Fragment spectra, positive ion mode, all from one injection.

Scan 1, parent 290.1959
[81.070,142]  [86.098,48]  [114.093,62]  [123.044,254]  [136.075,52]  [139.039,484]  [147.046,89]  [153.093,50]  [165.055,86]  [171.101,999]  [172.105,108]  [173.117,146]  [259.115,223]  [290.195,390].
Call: Ion formula probably C14H28NO5+. Estimated probability 0.63. tR 1.1 min.
Peak formulas, by exact mass: 81.070: C6H9+; 123.044: C7H7O2+; 139.039: C7H7O3+; 171.101: C9H15O3+; 173.117: C9H17O3+; 290.195: C14H28NO5+ precursor

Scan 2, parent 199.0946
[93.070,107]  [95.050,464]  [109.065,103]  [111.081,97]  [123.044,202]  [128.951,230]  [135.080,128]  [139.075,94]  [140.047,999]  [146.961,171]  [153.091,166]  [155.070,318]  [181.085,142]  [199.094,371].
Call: Precursor loses H2O to 181.085. Small ions: 123.044 C7H7O2+. tR 1.1 min.

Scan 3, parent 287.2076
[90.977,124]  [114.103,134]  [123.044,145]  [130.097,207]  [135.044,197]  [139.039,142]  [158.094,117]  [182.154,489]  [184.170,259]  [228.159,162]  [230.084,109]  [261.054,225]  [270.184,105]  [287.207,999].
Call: Small ions: 130.097 C5H12N3O+, 114.103 C5H12N3+. tR 1.1 min.

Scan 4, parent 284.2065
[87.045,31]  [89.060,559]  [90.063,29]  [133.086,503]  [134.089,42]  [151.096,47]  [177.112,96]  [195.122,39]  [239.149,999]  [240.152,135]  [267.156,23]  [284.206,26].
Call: Tentatively 3,6,9,12,15-Pentaoxaheptadecan-1-ol, CCOCCOCCOCCOCCOCCO (C12H26O6, [M+NH4]+). Likely class: Organooxygen compounds. Estimated probability 0.55. tR 1.1 min.
Chance of each structure for C12H26O6 [M+NH4]+: 3,6,9,12,15-Pentaoxaheptadecan-1-ol, CCOCCOCCOCCOCCOCCO 0.55; other 0.45
Peak formulas, by exact mass: 89.060: C4H9O2+; 151.096: C6H15O4+; 239.149: C10H23O6+ (loss of C2H7N); 284.206: C12H30NO6+ precursor

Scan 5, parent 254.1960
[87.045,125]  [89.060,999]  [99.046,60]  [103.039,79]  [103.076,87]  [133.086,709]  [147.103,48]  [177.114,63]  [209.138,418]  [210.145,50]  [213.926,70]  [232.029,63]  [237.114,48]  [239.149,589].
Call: Ion formula probably C11H28NO5+. Estimated probability 0.62. tR 1.2 min.
Peak formulas, by exact mass: 87.045: C4H7O2+; 89.060: C4H9O2+; 103.039: C4H7O3+; 103.076: C5H11O2+; 209.138: C9H21O5+ (loss of C2H7N)

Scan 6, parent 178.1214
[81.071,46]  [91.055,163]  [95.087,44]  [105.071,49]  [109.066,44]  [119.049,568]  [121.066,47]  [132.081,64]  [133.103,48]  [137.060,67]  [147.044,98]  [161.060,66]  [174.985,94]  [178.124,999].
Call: Precursor loses C2H6O to 132.081, C3H9N to 119.049. Small ions: 132.081 C9H10N+, 91.055 C7H7+. tR 1.2 min.

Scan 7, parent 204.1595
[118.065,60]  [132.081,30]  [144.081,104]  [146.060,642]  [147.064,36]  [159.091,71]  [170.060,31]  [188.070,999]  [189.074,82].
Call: Ion formula probably C10H22NO3+. This spectrum alone may not be enough to confirm it. Some main peaks are unassigned, so the spectrum may be mixed. tR 1.2 min.

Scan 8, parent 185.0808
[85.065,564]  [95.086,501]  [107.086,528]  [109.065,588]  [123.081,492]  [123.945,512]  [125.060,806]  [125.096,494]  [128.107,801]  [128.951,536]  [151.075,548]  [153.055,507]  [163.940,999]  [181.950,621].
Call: Likely formula C9H12O4 ([M+H]+, ion C9H13O4+). tR 1.2 min.

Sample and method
Source given for the study: environmental samples
Instrument: Q Exactive
Study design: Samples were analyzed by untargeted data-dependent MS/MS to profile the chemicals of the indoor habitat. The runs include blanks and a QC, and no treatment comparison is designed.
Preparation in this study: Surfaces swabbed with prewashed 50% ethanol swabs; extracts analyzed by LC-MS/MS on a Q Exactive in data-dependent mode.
Setting: roommates apartment
Extract: 50% ethanol swab
Material: surface swab
Study: MS Human Habitat Group 4
